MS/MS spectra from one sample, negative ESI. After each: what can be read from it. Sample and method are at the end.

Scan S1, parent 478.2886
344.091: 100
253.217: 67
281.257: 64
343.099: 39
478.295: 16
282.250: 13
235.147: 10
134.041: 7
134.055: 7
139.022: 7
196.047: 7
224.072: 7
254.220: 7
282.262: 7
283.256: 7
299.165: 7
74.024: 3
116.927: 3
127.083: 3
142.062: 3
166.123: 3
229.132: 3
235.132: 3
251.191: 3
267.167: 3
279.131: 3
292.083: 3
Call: Ion formula probably C23H45NO7P-. This scan alone may not settle the call. It comes off at 174 s.

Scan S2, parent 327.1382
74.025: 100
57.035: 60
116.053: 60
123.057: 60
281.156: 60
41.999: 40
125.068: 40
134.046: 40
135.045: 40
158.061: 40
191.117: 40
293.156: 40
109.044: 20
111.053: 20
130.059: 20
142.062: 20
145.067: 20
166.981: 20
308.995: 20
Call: Fragments with one fitting formula: 74.025 C2H4NO2-, 57.035 C3H5O-. Formula: undetermined. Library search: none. It comes off at 173 s.

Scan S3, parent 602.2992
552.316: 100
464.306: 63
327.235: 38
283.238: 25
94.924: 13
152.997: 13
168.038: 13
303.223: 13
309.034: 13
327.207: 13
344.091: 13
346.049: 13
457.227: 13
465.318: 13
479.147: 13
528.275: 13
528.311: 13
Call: Ion formula probably C30H50ClNO7P-. This scan alone may not settle the call. It comes off at 177 s.

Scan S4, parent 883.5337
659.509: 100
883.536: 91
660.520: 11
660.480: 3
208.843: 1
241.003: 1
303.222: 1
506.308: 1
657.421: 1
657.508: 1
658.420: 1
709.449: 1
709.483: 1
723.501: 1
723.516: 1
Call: Probably PI 38:5, C47H81O13P, as [M-H]-. This scan alone may not settle the call. It comes off at 176 s.

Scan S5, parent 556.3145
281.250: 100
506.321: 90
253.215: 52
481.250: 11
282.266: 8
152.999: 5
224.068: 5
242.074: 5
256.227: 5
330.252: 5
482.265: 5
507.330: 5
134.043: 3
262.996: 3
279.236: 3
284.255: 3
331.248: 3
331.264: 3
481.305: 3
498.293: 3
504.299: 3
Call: Tentatively the lipid LPC 18:1 (C26H52NO7P, [M+Cl]-). This scan alone may not settle the call. It comes off at 176 s.
Peak assignments: m/z 481.250 C23H43ClO6P- | m/z 281.250 C18H33O2- | m/z 256.227 C15H30NO2- | m/z 253.215 C16H29O2-

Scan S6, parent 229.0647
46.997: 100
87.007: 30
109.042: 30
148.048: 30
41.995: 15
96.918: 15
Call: Fragments with one fitting formula: 87.007 C3H3O3-. Tentative formulas, best first: C9H13N2O3S- (61% of fragment height). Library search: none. It comes off at 178 s.

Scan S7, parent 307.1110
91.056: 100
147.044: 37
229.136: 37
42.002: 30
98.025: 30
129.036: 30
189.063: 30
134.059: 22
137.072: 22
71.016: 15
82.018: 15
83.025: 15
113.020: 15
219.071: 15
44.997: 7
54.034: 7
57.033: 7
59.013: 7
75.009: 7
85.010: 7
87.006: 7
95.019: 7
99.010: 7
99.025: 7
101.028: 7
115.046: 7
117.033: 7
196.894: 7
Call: Tentatively benzylpenilloic acid, CC1(C)SC(CNC(=O)Cc2ccccc2)NC1C(=O)O (C15H20N2O3S, [M-H]-). This scan alone may not settle the call. It comes off at 174 s.
Peak assignments: m/z 229.136 C14H17N2O- | m/z 147.044 C9H7O2- | m/z 137.072 C7H9N2O- | m/z 129.036 C9H5O- | m/z 117.033 C8H5O- | m/z 99.010 C4H3O3- | m/z 98.025 C4H4NO2- | m/z 95.019 C2H7O2S- | m/z 91.056 C7H7- | m/z 83.025 C3H3N2O- | m/z 75.009 C2H3O3- | m/z 71.016 C3H3O2- | m/z 59.013 C2H3O2- | m/z 57.033 C3H5O- | m/z 54.034 C3H4N- | m/z 44.997 CHO2-
Structure candidates for C15H20N2O3S [M-H]-, most likely first: benzylpenilloic acid, CC1(C)SC(CNC(=O)Cc2ccccc2)NC1C(=O)O: 68% | other: 32%

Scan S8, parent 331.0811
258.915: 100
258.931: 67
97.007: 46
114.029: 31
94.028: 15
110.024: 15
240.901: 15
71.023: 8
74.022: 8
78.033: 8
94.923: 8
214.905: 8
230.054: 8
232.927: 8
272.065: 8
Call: Ion formula probably C17H15O7-. This scan alone may not settle the call. Some main peaks are unassigned, so the spectrum may be mixed. It comes off at 177 s.

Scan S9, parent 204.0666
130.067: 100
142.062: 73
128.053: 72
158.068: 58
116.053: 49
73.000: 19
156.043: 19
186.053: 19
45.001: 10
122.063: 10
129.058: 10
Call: Ion formula C11H10NO3-; adduct and structure open. Some main peaks are unassigned, so the spectrum may be mixed. It comes off at 173 s.

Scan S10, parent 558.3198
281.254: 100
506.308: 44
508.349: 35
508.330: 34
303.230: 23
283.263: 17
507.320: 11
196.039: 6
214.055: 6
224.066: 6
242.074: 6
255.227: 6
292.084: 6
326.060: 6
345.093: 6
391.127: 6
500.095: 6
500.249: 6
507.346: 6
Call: Ion formula probably C26H52ClNO7P-. The selected precursor is its M+2 isotope peak. It comes off at 175 s.

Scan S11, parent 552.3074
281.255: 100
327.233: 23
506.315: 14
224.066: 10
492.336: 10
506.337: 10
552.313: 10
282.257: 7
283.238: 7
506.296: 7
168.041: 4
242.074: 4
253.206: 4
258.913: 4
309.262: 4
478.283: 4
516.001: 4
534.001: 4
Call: Ion formula C29H47NO7P-; adduct and structure open. This scan alone may not settle the call. Some main peaks are unassigned, so the spectrum may be mixed. It comes off at 177 s.

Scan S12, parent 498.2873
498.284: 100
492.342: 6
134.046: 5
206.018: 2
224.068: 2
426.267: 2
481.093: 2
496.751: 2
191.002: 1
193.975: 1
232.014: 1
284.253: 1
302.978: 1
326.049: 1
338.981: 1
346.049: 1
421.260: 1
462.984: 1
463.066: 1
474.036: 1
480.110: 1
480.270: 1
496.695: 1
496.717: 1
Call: Ion formula probably C26H44NO6S-. This scan alone may not settle the call. It comes off at 172 s.

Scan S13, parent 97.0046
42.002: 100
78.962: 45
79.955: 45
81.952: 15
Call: Reads as inorganic or metal-containing ion. It comes off at 177 s.

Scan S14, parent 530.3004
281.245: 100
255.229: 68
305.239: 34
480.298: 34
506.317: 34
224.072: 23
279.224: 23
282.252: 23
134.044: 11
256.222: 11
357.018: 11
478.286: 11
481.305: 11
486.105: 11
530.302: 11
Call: Ion formula probably C24H50ClNO7P-. This scan alone may not settle the call. Some main peaks are unassigned, so the spectrum may be mixed. It comes off at 172 s.

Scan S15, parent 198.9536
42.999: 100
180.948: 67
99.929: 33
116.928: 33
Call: Reads as inorganic or metal-containing ion. This scan alone may not settle the call. It comes off at 173 s.

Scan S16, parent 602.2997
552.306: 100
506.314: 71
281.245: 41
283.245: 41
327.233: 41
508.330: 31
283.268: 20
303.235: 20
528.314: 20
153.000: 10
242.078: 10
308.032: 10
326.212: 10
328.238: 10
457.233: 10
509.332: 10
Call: Tentatively the lipid LPC 22:6 (C30H50NO7P, [M+Cl]-). This scan alone may not settle the call. It comes off at 175 s.
Peak assignments: m/z 303.235 C20H31O2- | m/z 283.245 C21H31-

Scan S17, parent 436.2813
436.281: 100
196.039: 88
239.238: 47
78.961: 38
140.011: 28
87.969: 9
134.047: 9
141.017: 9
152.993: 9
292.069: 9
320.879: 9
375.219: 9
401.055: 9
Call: Ion formula C21H43NO6P-; adduct and structure open. It comes off at 175 s.

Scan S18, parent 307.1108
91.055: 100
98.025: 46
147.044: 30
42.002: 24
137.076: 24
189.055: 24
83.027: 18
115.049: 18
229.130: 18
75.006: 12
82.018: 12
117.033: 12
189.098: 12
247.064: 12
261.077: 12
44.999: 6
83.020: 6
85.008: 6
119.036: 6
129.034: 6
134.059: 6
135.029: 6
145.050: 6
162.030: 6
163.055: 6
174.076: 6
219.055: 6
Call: Tentatively benzylpenilloic acid, CC1(C)SC(CNC(=O)Cc2ccccc2)NC1C(=O)O (C15H20N2O3S, [M-H]-). This scan alone may not settle the call. It comes off at 176 s.
Peak assignments: m/z 189.055 C11H9O3- | m/z 147.044 C9H7O2- | m/z 137.076 C4H13N2OS- | m/z 135.029 C8H7S- | m/z 129.034 C9H5O- | m/z 117.033 C8H5O- | m/z 98.025 C4H4NO2- | m/z 91.055 C7H7- | m/z 44.999 CHO2-
Structure candidates for C15H20N2O3S [M-H]-, most likely first: benzylpenilloic acid, CC1(C)SC(CNC(=O)Cc2ccccc2)NC1C(=O)O: 67% | other: 33%

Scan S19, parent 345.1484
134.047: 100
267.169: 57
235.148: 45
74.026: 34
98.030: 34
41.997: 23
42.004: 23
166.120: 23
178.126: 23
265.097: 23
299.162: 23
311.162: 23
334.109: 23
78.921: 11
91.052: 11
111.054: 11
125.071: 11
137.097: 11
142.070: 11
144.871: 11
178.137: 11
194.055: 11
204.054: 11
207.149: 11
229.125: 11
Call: Mass differences fit H2S to 311.162, C8H13NO5 to 142.070. Fragments with one fitting formula: 74.026 C2H4NO2-. Formula: undetermined. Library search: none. It comes off at 171 s.

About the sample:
Sample origin: Homo sapiens
Acquired on: ABI Sciex 6600 TripleTOF
Material: Cultured cells
Genotype: circLARP2 knockout
Strain: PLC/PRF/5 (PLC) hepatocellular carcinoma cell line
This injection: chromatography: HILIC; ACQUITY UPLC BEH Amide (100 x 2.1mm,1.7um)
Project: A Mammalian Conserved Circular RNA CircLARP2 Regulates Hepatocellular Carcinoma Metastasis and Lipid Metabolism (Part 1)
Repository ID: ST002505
